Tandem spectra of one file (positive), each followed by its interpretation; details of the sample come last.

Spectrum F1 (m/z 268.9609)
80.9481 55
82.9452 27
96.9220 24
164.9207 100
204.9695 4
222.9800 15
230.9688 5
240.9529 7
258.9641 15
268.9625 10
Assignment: Reads as inorganic or metal-containing ion. Eluted at 57 s.

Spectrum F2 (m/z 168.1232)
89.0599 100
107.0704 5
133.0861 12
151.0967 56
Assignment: [M+NH4]+ of C6H14O4, probably Triethylene glycol, OCCOCCOCCO. Likely class: Organooxygen compounds. Eluted at 65 s.
Candidates for C6H14O4 [M+NH4]+, with the chance of each: Triethylene glycol, OCCOCCOCCO: 81% | not listed: 19%
Peak assignments: 89.0599: C4H9O2+ (*CCOCCO) | 107.0704: C4H11O3+ (*OCCOCCO) | 133.0861: C6H13O3+ (loss of H2O + NH3) | 151.0967: C6H15O4+ (loss of NH3)

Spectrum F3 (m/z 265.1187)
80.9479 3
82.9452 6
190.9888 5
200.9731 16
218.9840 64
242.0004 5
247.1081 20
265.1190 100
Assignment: The ion is C13H17N2O4+. This scan alone may not settle the call. Eluted at 75 s.

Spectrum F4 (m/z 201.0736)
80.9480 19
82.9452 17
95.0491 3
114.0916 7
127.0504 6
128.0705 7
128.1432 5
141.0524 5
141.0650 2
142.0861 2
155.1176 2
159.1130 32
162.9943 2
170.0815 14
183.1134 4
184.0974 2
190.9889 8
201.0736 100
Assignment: Ion formula probably C7H14NaO5+. This scan alone may not settle the call. Eluted at 61 s.

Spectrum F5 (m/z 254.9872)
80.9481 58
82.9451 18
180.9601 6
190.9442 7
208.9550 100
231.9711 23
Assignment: Reads as inorganic or metal-containing ion. Eluted at 56 s.

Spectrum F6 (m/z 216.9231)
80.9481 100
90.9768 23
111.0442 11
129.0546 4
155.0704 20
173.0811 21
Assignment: Likely salt cluster ion: C2H2O4ClNa4+. Eluted at 58 s.

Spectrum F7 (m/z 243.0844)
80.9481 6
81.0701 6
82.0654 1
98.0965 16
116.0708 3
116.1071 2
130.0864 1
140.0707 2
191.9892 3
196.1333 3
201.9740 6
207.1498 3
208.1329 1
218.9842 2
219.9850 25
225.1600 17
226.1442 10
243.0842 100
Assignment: By mass alone: 140.0707 C7H10NO2+, 82.0654 C5H8N+, 81.0701 C6H9+. Eluted at 69 s.

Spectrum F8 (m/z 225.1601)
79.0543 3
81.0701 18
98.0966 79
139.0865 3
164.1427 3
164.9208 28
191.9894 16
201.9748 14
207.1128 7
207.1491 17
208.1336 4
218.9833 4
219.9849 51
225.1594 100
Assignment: Ion formula probably C12H21N2O2+. Eluted at 70 s.
Peak assignments: 79.0543: C6H7+ | 81.0701: C6H9+ | 98.0966: C6H12N+ | 139.0865: C7H11N2O+ (loss of C5H10O) | 164.1427: C11H18N+ (loss of CH3NO2) | 207.1491: C12H19N2O+ (loss of H2O) | 208.1336: C12H18NO2+ (loss of NH3) | 225.1594: precursor

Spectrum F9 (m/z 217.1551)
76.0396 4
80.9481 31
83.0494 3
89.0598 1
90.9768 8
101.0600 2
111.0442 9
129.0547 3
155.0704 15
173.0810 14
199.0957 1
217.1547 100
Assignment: By mass alone: 129.0547 C6H9O3+, 101.0600 C5H9O2+, 83.0494 C5H7O+, 76.0396 C2H6NO2+. Eluted at 62 s.

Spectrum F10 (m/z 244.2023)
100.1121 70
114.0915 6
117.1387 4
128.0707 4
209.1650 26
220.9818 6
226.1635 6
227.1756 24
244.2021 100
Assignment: [M+H]+ of C12H25N3O2; best candidate, uncertain: N'-(6-aminohexyl)hexanediamide, NCCCCCCNC(=O)CCCCC(N)=O. Eluted at 70 s.
Candidates for C12H25N3O2 [M+H]+, with the chance of each: N'-(6-aminohexyl)hexanediamide, NCCCCCCNC(=O)CCCCC(N)=O: 51% | not listed: 49%
Peak assignments: 100.1121: C6H14N+ | 114.0915: C6H12NO+ | 117.1387: C6H17N2+ | 128.0707: C6H10NO2+ | 209.1650: C12H21N2O+ (loss of H2O + NH3) | 227.1756: C12H23N2O2+ (loss of NH3) | 244.2021: precursor

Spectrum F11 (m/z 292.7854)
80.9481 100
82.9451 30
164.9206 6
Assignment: Reads as inorganic or metal-containing ion. Eluted at 58 s.

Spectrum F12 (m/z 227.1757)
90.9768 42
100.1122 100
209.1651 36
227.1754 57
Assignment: [M+H]+ of C12H22N2O2; best candidate, uncertain: 1,8-diazacyclotetradecane-2,7-dione, O=C1CCCCC(=O)NCCCCCCN1. Eluted at 66 s.
Candidates for C12H22N2O2 [M+H]+, with the chance of each: 1,8-diazacyclotetradecane-2,7-dione, O=C1CCCCC(=O)NCCCCCCN1: 65% | not listed: 35%
Peak assignments: 100.1122: C6H14N+ | 209.1651: C12H21N2O+ (loss of H2O) | 227.1754: precursor

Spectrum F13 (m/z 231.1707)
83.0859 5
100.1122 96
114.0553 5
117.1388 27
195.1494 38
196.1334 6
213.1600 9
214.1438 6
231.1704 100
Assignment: [M+H]+ of C11H22N2O3, probably 5-(6-aminohexylamino)-5-oxopentanoic acid, NCCCCCCNC(=O)CCCC(=O)O. Likely class: Fatty Acyls. Eluted at 75 s.
Candidates for C11H22N2O3 [M+H]+, with the chance of each: 5-(6-aminohexylamino)-5-oxopentanoic acid, NCCCCCCNC(=O)CCCC(=O)O: 72% | not listed: 28%
Peak assignments: 83.0859: C6H11+ | 100.1122: C6H14N+ (*CCCCCCN) | 114.0553: C5H8NO2+ | 117.1388: C6H17N2+ (*NCCCCCCN) | 195.1494: C11H19N2O+ (loss of 2 H2O) | 196.1334: C11H18NO2+ (loss of H2O + NH3) | 213.1600: C11H21N2O2+ (loss of H2O) | 214.1438: C11H20NO3+ (loss of NH3) | 231.1704: precursor

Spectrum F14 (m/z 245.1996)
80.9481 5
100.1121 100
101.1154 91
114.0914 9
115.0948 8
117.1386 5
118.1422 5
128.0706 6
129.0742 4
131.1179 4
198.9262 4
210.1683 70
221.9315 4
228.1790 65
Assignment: By mass alone: 117.1386 C6H17N2+, 100.1121 C6H14N+. Eluted at 67 s.

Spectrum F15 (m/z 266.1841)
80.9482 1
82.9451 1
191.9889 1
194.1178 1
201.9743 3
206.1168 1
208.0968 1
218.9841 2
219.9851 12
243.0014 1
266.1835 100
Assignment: The ion is C12H25N3NaO2+. Another ion of the same compound would help confirm this. Eluted at 65 s.

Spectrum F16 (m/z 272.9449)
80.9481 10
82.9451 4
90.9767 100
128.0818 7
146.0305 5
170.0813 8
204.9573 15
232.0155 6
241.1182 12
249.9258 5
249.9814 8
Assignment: Reads as inorganic or metal-containing ion. Eluted at 61 s.

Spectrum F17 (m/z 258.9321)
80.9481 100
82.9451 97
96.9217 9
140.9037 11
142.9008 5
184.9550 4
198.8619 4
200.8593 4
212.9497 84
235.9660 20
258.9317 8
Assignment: Reads as inorganic or metal-containing ion. Eluted at 57 s.

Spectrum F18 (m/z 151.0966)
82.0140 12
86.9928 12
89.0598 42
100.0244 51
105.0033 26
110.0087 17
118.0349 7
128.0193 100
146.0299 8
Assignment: The ion is C6H15O4+. Some main peaks are unassigned, so the spectrum may be mixed. Eluted at 65 s.

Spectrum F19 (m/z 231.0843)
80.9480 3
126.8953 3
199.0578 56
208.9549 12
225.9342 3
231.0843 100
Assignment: C8H16NaO6+; most likely C8H16O6 as [M+Na]+. No structure assigned. This scan alone may not settle the call. Eluted at 56 s.
Peak assignments: 199.0578: C7H12NaO5+ (loss of CH4O) | 231.0843: precursor

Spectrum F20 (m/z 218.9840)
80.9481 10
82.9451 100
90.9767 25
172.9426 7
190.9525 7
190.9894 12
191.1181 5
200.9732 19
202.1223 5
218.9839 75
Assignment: Reads as inorganic or metal-containing ion. Eluted at 60 s.

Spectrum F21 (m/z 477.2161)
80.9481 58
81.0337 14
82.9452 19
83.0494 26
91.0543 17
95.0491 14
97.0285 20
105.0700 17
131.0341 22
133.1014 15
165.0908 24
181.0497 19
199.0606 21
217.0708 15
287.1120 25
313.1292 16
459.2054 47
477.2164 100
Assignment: Neutral losses: H2O to 459.2054. By mass alone: 133.1014 C10H13+, 131.0341 C5H7O4+, 105.0700 C8H9+, 97.0285 C5H5O2+, 95.0491 C6H7O+, 91.0543 C7H7+, 83.0494 C5H7O+, 81.0337 C5H5O+. Commonly read as 91.0543 (benzyl or tropylium), though other structures fit. Eluted at 59 s.

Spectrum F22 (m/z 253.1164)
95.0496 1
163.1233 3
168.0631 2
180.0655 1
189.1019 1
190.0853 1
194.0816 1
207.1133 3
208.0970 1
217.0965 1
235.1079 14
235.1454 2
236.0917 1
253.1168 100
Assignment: C10H18N2NaO4+; most likely C10H18N2O4 as [M+Na]+. No structure assigned. Eluted at 91 s.

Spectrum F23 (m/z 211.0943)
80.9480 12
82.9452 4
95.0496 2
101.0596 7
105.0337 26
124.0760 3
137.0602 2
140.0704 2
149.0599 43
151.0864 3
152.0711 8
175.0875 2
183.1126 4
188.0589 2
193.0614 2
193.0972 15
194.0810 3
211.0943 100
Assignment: The ion is C9H16NaO4+. Eluted at 71 s.

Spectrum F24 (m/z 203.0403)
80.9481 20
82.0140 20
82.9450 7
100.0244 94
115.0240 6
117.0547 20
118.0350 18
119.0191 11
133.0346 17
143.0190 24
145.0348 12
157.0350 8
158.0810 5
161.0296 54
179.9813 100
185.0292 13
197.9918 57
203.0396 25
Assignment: Neutral losses: H2O to 185.0292, C2H2O to 161.0296, C2H4O2 to 143.0190. Eluted at 59 s.

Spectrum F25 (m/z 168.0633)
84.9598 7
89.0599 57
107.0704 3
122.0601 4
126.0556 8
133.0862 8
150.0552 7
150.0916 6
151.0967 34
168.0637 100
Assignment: By mass alone: 126.0556 C6H8NO2+, 89.0599 C4H9O2+. Commonly read as 89.0599 (polyethylene glycol unit), though other structures fit. Eluted at 69 s.

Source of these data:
Source given for the study: environmental samples
Acquired on: Q Exactive
Study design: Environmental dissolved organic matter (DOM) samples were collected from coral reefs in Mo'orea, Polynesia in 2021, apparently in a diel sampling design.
Setting: coral reef
Material: reef water dissolved organic matter
Data set: Moorea2021 Diel PearlJam Recharge
Repository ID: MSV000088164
